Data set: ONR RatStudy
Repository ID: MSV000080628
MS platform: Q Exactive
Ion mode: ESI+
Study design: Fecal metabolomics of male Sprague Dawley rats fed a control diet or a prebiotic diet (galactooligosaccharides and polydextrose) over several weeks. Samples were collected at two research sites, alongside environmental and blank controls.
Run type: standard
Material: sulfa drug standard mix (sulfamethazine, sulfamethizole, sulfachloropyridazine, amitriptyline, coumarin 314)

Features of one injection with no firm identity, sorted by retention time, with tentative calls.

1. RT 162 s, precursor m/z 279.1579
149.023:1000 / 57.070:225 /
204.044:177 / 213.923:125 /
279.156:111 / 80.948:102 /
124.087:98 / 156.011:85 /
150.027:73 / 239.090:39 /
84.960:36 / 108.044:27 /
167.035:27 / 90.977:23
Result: C16H23O4+; most likely C16H22O4 as [M+H]+. No structure assigned. This scan alone may not settle the call. Estimated probability 0.79.
Possible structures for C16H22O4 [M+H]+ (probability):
Dibutyl phthalate, CCCCOC(=O)c1ccccc1C(=O)OCCCC: 8%
Diisobutyl phthalate, CC(C)COC(=O)c1ccccc1C(=O)OCC(C)C: 3%
1-O-butyl 2-O-tert-butyl benzene-1,2-dicarboxylate, CCCCOC(=O)c1ccccc1C(=O)OC(C)(C)C: 3%
Octyl hydrogen phthalate, CCCCCCCCOC(=O)c1ccccc1C(=O)O: 3%
none of these: 83%
Assigned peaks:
57.070 C4H9+
149.023 C8H5O3+

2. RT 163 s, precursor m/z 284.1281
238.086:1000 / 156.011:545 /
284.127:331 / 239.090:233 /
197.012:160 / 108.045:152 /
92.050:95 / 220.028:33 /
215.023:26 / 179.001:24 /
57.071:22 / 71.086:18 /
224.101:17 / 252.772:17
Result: C17H18NO3+; most likely C17H17NO3 as [M+H]+. No structure assigned. Estimated probability 0.77.
Assigned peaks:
92.050 C6H6N+
108.045 C6H6NO+
238.086 C15H12NO2+
284.127 C17H18NO3+ precursor

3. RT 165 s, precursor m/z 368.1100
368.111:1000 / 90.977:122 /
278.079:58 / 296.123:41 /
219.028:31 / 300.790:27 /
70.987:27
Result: Ion formula probably C18H19NNaO6+. Another ion of the same compound would help confirm this.

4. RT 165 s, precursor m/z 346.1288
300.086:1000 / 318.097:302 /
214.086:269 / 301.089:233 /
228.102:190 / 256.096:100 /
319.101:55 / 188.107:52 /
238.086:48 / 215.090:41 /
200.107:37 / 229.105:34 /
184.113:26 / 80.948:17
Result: C18H20NO6+; most likely C18H19NO6 as [M+H]+. No structure assigned. This scan alone may not settle the call. Estimated probability 0.79.
Assigned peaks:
188.107 C12H14NO+
214.086 C13H12NO2+
228.102 C14H14NO2+
238.086 C15H12NO2+
256.096 C15H14NO3+
300.086 C16H14NO5+
318.097 C16H16NO6+

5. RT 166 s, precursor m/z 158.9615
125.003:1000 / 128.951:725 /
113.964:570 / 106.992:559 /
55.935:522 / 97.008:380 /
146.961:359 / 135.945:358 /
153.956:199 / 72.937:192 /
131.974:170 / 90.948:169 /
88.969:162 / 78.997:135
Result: Likely inorganic or metal-containing ion. Estimated probability 0.80.

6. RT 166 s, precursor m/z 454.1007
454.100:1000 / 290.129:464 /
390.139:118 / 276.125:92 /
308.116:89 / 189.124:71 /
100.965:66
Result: Likely Cc1ccc(-n2[nH]c(C)c(C=Nc3ccc(S(=O)(=O)Nc4nccs4)cc3)c2=O)cc1 (C21H19N5O3S2, [M+H]+). Estimated probability 0.70.
Possible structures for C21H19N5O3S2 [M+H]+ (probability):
Cc1ccc(-n2[nH]c(C)c(C=Nc3ccc(S(=O)(=O)Nc4nccs4)cc3)c2=O)cc1: 70%
none of these: 30%
Assigned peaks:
276.125 C16H14N5+
290.129 C18H16N3O+ from *c1ccc(N=Cc2c(C)[nH]n(-c3ccc(C)cc3)c2=O)cc1
390.139 C21H20N5OS+
454.100 C21H20N5O3S2+ precursor

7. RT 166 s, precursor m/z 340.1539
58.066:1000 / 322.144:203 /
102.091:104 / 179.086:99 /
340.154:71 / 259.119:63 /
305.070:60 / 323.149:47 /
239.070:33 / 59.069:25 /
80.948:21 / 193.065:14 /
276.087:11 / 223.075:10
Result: Ion formula C20H22NO4+; adduct and structure open. This scan alone may not settle the call. Estimated probability 0.93.
Assigned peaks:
58.066 C3H8N+
102.091 C5H12NO+
179.086 C14H11+
322.144 C20H20NO3+
340.154 C20H22NO4+ precursor

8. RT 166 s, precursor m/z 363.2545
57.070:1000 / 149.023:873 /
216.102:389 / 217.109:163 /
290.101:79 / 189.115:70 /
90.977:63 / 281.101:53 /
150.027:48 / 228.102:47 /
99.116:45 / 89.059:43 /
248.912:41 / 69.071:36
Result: Ion formula probably C22H35O4+. This scan alone may not settle the call. Estimated probability 0.69.
Possible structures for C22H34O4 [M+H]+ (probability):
Diisoheptyl phthalate, CC(C)CCCCOC(=O)c1ccccc1C(=O)OCCCCC(C)C: 15%
Diheptyl phthalate, CCCCCCCOC(=O)c1ccccc1C(=O)OCCCCCCC: 11%
none of these: 74%
Assigned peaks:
57.070 C4H9+
99.116 C7H15+
149.023 C8H5O3+

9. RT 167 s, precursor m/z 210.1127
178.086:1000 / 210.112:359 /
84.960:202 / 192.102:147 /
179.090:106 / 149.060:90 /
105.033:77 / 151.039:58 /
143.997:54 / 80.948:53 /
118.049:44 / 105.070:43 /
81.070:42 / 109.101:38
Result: C11H16NO3+; most likely C11H15NO3 as [M+H]+. No structure assigned. Estimated probability 0.82.
Assigned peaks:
81.070 C6H9+
105.033 C7H5O+
105.070 C8H9+
118.049 C4H8NO3+
149.060 C9H9O2+
151.039 C8H7O3+
178.086 C10H12NO2+
192.102 C11H14NO2+
210.112 C11H16NO3+ precursor

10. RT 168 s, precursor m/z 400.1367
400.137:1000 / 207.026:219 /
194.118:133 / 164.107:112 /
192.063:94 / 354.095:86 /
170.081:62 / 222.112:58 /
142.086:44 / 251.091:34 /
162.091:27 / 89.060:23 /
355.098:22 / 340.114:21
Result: Precursor loses C2H6O to 354.095. By mass alone: 89.060 C4H9O2+. Formula candidates: C19H23NNaO7+ (score 0.30, explains 94%); C17H26N3O4S2+ (score 0.12, explains 96%).

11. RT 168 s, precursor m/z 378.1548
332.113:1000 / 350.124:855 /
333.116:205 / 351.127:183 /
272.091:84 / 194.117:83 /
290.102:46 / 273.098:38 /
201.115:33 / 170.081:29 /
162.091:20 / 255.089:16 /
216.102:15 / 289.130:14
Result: Ion formula probably C19H24NO7+. Estimated probability 0.75.
Assigned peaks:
194.117 C11H16NO2+
272.091 C15H14NO4+
290.102 C15H16NO5+
332.113 C17H18NO6+
350.124 C17H20NO7+

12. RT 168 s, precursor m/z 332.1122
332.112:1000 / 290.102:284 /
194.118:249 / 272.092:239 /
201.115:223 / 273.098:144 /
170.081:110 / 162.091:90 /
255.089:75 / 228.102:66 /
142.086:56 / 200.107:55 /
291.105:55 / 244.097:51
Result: Ion formula probably C17H18NO6+. Estimated probability 0.78.
Assigned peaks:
142.086 C7H12NO2+
162.091 C10H12NO+
170.081 C8H12NO3+
200.107 C13H14NO+
201.115 C13H15NO+•
228.102 C14H14NO2+
244.097 C14H14NO3+
255.089 C15H13NO3+•
272.092 C15H14NO4+
290.102 C15H16NO5+
332.112 C17H18NO6+ precursor

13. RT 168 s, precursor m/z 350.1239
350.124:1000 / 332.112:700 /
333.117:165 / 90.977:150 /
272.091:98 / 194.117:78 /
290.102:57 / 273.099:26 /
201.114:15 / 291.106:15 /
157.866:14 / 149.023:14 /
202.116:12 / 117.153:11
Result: Precursor loses H2O to 332.112. Formula candidates: C17H20NO7+ (score 0.92, explains 59%). The first would be C17H19NO7 as [M+H]+. If C17H20NO7+: assigned ions: 332.112 C17H18NO6+, 290.102 C15H16NO5+, 272.091 C15H14NO4+, 194.117 C11H16NO2+.

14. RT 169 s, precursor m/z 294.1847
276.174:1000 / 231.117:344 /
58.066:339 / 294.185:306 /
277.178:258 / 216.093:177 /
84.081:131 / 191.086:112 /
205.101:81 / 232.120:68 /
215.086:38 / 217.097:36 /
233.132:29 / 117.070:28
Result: Likely E-10-Hydroxyamitriptyline, CN(C)CCC=C1c2ccccc2CC(O)c2ccccc21 (C20H23NO, [M+H]+). Class: Dibenzocycloheptenes. Estimated probability 0.73.
Possible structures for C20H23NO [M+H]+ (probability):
E-10-Hydroxyamitriptyline, CN(C)CCC=C1c2ccccc2CC(O)c2ccccc21: 73%
CN(C)CCCC1(O)c2ccccc2C=Cc2ccccc21: 5%
none of these: 22%
Assigned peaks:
58.066 C3H8N+ dimethyliminium
84.081 C5H10N+
191.086 C15H11+
205.101 C16H13+
216.093 C17H12+•
231.117 C18H15+
276.174 C20H22N+
294.185 C20H24NO+ precursor

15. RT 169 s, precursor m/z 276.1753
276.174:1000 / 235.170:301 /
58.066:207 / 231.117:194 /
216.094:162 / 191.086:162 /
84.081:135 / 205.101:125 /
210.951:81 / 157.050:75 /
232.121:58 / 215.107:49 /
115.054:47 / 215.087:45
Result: Ion formula C20H22N+; adduct and structure open. Class: Dibenzocycloheptenes. Estimated probability 1.00.
Assigned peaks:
58.066 C3H8N+
84.081 C5H10N+
115.054 C9H7+
191.086 C15H11+
205.101 C16H13+
216.094 C17H12+•
231.117 C18H15+
276.174 C20H22N+ precursor

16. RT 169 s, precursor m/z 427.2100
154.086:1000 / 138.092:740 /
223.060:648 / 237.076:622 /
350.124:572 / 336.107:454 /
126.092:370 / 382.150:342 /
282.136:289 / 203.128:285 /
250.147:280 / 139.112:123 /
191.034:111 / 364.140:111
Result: Not annotated.

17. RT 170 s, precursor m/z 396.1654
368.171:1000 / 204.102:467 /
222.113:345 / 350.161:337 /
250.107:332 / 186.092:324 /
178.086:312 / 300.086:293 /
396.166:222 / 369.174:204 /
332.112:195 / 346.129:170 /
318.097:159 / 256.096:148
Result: C19H26NO8+; most likely C19H25NO8 as [M+H]+. No structure assigned. Estimated probability 0.89.
Assigned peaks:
178.086 C10H12NO2+
186.092 C12H12NO+
204.102 C12H14NO2+
222.113 C12H16NO3+
250.107 C13H16NO4+
300.086 C16H14NO5+
318.097 C16H16NO6+
332.112 C17H18NO6+
346.129 C18H20NO6+
350.161 C18H24NO6+
368.171 C18H26NO7+
396.166 C19H26NO8+ precursor

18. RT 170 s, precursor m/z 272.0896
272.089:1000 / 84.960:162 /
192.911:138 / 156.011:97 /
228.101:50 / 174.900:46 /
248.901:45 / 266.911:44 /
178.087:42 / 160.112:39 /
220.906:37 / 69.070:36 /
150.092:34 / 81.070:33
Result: Ion formula probably C13H15NNaO4+. This scan alone may not settle the call.

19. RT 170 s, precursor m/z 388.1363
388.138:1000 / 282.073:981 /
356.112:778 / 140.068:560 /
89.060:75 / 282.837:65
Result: C18H23NNaO7+; most likely C18H23NO7 as [M+Na]+. No structure assigned. Another ion of the same compound would help confirm this. Estimated probability 0.86.
Assigned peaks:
89.060 C4H9O2+
140.068 C5H11NNaO2+
282.073 C14H13NNaO4+
356.112 C17H19NNaO6+
388.138 C18H23NNaO7+ precursor

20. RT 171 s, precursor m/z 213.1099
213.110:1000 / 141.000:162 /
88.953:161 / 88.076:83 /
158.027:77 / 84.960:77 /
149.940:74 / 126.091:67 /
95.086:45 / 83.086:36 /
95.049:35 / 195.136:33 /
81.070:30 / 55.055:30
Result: Ion formula probably C9H18NaO4+. This spectrum alone may not be enough to confirm it.

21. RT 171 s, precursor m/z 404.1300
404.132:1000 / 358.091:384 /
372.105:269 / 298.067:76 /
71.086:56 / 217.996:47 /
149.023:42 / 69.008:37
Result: Precursor loses CH4O to 372.105. By mass alone: 71.086 C5H11+, 69.008 C2HN2O+. Formula candidates: C15H22N3O10+ (score 0.25, explains 100%).

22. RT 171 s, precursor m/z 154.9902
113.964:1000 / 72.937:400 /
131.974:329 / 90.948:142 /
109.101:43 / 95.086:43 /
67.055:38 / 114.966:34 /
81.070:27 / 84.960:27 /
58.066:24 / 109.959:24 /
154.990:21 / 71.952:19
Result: Likely inorganic or metal-containing ion. Estimated probability 0.80.

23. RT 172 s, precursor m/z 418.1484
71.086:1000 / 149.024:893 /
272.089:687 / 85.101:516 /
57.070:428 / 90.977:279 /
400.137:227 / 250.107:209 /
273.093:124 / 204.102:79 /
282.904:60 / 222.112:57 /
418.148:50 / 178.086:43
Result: C19H25NNaO8+; most likely C19H25NO8 as [M+Na]+. No structure assigned. Another ion of the same compound would help confirm this. Estimated probability 0.81.
Assigned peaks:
57.070 C4H9+
71.086 C5H11+
85.101 C6H13+
149.024 C8H5O3+
178.086 C10H12NO2+
204.102 C12H14NO2+
222.112 C12H16NO3+
250.107 C13H16NO4+
272.089 C13H15NNaO4+
400.137 C19H23NNaO7+
418.148 C19H25NNaO8+ precursor

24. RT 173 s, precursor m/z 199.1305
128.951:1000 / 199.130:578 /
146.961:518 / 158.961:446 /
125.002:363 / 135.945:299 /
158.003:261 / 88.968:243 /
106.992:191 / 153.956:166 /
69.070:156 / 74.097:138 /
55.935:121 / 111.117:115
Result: Ion formula probably C9H20NaO3+. Another ion of the same compound would help confirm this. Much of the strong signal is not assigned to this ion.

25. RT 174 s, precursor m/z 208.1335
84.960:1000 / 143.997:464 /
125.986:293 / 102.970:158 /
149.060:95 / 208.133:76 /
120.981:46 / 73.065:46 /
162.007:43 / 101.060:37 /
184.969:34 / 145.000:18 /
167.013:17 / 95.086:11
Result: Ion formula probably C12H18NO2+. Much of the strong signal is not assigned to this ion.

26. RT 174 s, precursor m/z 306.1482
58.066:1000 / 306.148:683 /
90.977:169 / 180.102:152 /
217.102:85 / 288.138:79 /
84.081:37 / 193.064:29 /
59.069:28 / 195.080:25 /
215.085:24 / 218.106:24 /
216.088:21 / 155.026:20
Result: Ion formula probably C20H20NO2+. Estimated probability 0.57.
Assigned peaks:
58.066 C3H8N+
180.102 C10H14NO2+
217.102 C17H13+
288.138 C20H18NO+
306.148 C20H20NO2+ precursor

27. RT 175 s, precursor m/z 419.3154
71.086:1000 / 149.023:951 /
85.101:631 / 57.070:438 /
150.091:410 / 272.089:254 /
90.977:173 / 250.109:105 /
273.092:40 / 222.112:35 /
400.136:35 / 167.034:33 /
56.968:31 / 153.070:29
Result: C26H43O4+; most likely C26H42O4 as [M+H]+. No structure assigned. Class: Benzene and substituted derivatives. Estimated probability 0.95.
Possible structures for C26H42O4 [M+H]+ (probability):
Diisononyl phthalate, CC(C)CCCCCCOC(=O)c1ccccc1C(=O)OCCCCCCC(C)C: 30%
Bis(3,5,5-trimethylhexyl) phthalate, CC(CCOC(=O)c1ccccc1C(=O)OCCC(C)CC(C)(C)C)CC(C)(C)C: 5%
bis(2,4-dimethylheptyl) benzene-1,2-dicarboxylate, CCCC(C)CC(C)COC(=O)c1ccccc1C(=O)OCC(C)CC(C)CCC: 3%
none of these: 62%
Assigned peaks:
57.070 C4H9+
71.086 C5H11+
85.101 C6H13+
149.023 C8H5O3+

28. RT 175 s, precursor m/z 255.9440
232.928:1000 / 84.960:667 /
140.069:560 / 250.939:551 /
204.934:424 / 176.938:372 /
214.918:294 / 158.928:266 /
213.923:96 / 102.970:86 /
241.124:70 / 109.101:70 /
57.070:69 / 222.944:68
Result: Likely inorganic or metal-containing ion. Estimated probability 0.80.

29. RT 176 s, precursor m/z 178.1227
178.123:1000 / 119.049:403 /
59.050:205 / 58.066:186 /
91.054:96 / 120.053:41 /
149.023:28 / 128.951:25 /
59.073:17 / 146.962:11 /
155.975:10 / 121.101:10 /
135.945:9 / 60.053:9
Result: Tentatively trimethyl(phenacyl)azanium, C[N+](C)(C)CC(=O)c1ccccc1 (C11H16NO, [M]+). Estimated probability 0.61.
Possible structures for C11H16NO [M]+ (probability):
trimethyl(phenacyl)azanium, C[N+](C)(C)CC(=O)c1ccccc1: 61%
none of these: 39%
Assigned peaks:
58.066 C3H8N+
59.050 C3H7O+
91.054 C7H7+
119.049 C8H7O+
178.123 C11H16NO+ precursor
